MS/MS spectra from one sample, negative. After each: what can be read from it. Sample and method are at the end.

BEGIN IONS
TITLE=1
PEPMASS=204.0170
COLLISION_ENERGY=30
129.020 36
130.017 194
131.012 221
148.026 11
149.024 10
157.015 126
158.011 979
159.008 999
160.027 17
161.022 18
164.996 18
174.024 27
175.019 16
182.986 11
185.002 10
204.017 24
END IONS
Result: Neutral losses: CH2O2 to 158.011, C2H2O3 to 130.017. No formula scored well. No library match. tR 11.8 min.

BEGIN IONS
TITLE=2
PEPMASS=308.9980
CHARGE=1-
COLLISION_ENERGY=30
50.956 28
54.014 24
55.977 26
72.069 46
90.985 37
132.022 31
175.019 33
182.986 44 C6F5O-
204.988 999
205.994 50
221.005 31
224.994 422 C6H3F5NaO2-
228.990 106
240.988 32
245.001 108
246.005 29
248.998 176
261.761 30
267.988 32
268.985 87
280.752 27
288.987 66
290.038 29
309.000 38
END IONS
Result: Tentative composition C7H5F7NaO4-. This ion alone may not settle the call. Confidence 0.71. tR 11.6 min.

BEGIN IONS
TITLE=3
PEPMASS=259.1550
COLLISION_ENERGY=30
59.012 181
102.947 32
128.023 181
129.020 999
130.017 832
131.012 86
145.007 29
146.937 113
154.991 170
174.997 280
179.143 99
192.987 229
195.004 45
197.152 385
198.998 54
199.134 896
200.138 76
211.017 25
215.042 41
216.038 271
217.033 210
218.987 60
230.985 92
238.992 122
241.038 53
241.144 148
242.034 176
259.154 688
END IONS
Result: The ion is C13H23O5-. tR 12.1 min.

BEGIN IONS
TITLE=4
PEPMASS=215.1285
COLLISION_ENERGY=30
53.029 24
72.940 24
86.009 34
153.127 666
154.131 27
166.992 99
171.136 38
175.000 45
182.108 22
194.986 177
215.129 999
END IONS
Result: Formula candidates: C11H19O4- (29% of fragment height). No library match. tR 11.8 min.

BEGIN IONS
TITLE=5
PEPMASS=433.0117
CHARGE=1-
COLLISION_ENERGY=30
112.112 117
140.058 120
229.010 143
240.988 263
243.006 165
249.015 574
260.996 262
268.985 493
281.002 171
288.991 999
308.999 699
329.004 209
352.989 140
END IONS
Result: Formula candidates: C15H14ClN2O9S- (95% of fragment height). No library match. tR 12.0 min.

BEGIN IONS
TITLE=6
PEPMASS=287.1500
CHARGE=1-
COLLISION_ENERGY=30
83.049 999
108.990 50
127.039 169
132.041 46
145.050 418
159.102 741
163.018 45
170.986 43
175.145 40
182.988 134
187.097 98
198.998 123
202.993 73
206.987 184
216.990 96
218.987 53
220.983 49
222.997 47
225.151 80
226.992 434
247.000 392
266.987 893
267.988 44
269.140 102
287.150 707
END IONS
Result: No formula scored well. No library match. tR 12.1 min.

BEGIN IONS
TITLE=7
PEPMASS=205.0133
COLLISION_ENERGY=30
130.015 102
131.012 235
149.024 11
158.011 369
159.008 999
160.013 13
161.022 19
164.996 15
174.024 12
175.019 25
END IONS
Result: Tentative composition C10H5O5-. This ion alone may not settle the call. Confidence 0.62. tR 11.6 min.

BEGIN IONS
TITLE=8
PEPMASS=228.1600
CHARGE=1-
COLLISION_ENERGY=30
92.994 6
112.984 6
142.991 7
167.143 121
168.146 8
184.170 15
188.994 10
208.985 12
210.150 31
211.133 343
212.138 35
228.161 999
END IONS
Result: Formula candidates: C12H22NO3- (48% of fragment height). If right, neutral C12H23NO3, [M-H]-. Assuming C12H22NO3-: peaks explained: 211.133 C12H19O3-, 167.143 C11H19O-. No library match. tR 11.9 min.

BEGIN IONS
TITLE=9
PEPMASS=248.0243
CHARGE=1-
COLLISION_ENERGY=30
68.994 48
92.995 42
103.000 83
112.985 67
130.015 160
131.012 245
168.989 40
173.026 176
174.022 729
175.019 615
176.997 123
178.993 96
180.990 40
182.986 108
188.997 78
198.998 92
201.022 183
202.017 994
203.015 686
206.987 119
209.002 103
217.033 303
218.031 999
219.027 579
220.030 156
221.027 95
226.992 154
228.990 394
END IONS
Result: Neutral losses: CH2O2 to 202.017, C2H2O3 to 174.022. No formula scored well. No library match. tR 12.1 min.

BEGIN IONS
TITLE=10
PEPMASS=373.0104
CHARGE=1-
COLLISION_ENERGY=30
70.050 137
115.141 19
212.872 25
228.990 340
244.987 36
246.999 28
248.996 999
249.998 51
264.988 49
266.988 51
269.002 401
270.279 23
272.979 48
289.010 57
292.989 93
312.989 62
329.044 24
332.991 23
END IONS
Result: Reads as metal adduct ion. Confidence 0.55. tR 11.7 min.

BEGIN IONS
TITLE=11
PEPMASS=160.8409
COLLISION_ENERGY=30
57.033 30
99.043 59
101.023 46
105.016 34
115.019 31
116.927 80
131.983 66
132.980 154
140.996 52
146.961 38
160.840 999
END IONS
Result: Reads as inorganic or metal-containing ion. A better scan would help confirm this. Confidence 0.78. tR 11.8 min.

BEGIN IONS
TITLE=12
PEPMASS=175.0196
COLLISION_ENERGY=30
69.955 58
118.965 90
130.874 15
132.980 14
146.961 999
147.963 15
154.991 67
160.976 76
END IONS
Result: Reads as inorganic or metal-containing ion. Confidence 0.80. tR 11.8 min.

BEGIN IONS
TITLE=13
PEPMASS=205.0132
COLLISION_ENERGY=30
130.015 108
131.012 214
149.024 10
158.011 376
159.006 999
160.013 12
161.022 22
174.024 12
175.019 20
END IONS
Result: Tentative composition C10H5O5-. This ion alone may not settle the call. tR 12.1 min.

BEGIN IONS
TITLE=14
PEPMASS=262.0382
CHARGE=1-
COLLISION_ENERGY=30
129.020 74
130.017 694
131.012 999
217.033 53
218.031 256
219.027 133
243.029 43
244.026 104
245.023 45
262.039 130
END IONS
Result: Reads as metal adduct ion. Confidence 0.60. tR 11.8 min.

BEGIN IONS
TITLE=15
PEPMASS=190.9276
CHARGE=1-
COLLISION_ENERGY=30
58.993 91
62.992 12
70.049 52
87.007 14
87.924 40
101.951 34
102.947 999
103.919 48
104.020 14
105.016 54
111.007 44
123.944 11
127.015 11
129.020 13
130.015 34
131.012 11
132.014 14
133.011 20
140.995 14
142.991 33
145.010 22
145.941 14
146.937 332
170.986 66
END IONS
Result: Reads as inorganic or metal-containing ion. Confidence 0.80. tR 11.9 min.

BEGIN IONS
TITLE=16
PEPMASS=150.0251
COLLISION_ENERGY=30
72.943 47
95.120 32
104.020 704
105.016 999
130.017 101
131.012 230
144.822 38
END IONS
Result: Neutral losses: HF to 130.017, CH2O2 to 104.020. No formula scored well. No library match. tR 12.1 min.

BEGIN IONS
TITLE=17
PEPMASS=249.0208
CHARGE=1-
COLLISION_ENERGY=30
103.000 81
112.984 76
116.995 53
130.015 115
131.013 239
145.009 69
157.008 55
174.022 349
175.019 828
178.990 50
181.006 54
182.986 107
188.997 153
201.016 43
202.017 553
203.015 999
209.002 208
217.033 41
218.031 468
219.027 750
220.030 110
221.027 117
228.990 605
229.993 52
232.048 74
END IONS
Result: Neutral losses: CH2O2 to 203.015, C2H2O3 to 175.019. No formula scored well. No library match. tR 12.1 min.

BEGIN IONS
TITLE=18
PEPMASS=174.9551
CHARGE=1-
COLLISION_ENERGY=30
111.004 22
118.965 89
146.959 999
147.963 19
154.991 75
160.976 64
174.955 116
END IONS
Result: Probably not a sample metabolite as such: calcium adduct ion, CaC3H3O6-. A better scan would help confirm this. Confidence 0.81. tR 11.8 min.

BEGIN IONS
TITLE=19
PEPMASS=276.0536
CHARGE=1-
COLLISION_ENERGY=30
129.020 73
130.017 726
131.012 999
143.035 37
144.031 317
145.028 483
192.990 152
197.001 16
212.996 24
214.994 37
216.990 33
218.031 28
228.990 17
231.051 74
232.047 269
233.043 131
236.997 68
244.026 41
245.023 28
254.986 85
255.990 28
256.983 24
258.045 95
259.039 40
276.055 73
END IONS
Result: Formula candidates: C13H11ClN3O2- (48% of fragment height). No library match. tR 11.7 min.

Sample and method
Species: Homo sapiens
MS platform: Agilent 6545 QTOF
Preparation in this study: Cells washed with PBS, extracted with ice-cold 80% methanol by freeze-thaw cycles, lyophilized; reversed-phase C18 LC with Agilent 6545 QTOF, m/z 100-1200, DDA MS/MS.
Strain: MDA-MB-231
Genotype: control (empty vector)
Material: breast cancer cells
Extract: 80% methanol
Run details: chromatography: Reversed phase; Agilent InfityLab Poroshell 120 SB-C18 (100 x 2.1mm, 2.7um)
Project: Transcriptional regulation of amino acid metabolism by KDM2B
